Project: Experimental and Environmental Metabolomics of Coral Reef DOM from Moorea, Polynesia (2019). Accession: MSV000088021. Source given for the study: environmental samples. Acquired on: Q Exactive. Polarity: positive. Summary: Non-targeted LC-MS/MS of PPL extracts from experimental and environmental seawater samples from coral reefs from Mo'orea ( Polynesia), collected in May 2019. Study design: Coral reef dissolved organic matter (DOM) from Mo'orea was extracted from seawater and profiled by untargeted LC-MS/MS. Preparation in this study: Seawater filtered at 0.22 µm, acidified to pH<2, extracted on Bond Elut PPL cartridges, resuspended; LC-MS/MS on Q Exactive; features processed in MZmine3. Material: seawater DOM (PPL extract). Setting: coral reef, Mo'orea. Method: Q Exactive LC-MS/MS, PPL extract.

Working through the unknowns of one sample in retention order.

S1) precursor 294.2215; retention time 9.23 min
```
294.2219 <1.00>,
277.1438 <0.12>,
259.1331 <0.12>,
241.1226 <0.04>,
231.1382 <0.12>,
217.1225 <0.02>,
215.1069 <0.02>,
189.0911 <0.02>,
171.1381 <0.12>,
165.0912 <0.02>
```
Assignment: Unknown.

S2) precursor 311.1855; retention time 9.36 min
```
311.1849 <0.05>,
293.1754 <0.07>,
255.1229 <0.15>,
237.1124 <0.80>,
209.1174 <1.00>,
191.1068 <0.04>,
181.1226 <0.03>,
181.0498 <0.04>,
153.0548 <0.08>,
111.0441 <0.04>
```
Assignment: Ion C17H27O5+, likely [M+H]+ of C17H26O5; structure open. Confidence 0.83.

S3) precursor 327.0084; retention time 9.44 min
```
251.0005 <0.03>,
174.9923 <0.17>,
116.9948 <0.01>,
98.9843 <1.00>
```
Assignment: Best ion formula, uncertain: C9H19Cl3O4P+. Confidence 0.80.
Possible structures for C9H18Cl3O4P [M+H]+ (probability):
  Tris(2-chloropropyl) phosphate, CC(Cl)COP(=O)(OCC(C)Cl)OCC(C)Cl: 39%
  Tris(1-chloro-2-propyl)phosphate, CC(CCl)OP(=O)(OC(C)CCl)OC(C)CCl: 17%
  bis(1-chloropropan-2-yl) 2-chloropropyl phosphate, CC(Cl)COP(=O)(OC(C)CCl)OC(C)CCl: 6%
  1-chloropropan-2-yl bis(2-chloropropyl) phosphate, CC(Cl)COP(=O)(OCC(C)Cl)OC(C)CCl: 4%
  Tris(3-chloropropyl) phosphate, O=P(OCCCCl)(OCCCCl)OCCCCl: 4%
  none of these: 30%

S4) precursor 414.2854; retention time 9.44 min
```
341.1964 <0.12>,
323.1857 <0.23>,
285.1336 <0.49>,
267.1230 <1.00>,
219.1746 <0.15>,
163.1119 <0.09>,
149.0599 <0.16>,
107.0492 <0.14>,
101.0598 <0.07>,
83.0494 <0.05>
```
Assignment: Ion formula C22H40NO6+; adduct and structure open. Some main peaks are unassigned, so the spectrum may be mixed.

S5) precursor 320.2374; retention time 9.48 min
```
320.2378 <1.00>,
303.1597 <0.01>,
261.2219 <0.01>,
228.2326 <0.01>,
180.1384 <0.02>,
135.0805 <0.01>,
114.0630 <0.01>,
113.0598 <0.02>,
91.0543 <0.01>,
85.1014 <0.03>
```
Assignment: Fragments with one fitting formula: 113.0598 C6H9O2+, 91.0543 C7H7+, 85.1014 C6H13+. Possible markers: 91.0543 (benzyl or tropylium).

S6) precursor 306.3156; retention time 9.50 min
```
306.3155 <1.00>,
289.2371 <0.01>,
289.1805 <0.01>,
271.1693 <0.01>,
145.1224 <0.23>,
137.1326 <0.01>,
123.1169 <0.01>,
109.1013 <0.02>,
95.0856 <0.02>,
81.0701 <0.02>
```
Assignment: Fragments with one fitting formula: 123.1169 C9H15+, 109.1013 C8H13+, 95.0856 C7H11+, 81.0701 C6H9+.

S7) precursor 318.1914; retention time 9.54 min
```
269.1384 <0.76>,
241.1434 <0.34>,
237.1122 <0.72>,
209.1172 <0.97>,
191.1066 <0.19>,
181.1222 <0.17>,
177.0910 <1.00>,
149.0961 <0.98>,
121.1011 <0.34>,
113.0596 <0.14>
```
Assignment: Ion C15H28NO6+, likely [M+NH4]+ of C15H24O6; structure open. Confidence 1.00.

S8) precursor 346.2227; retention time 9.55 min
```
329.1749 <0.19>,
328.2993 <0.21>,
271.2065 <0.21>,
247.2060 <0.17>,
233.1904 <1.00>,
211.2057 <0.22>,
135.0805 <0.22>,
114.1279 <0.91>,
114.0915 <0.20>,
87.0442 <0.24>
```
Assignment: Best ion formula, uncertain: C17H32NO6+. Confidence 0.88.
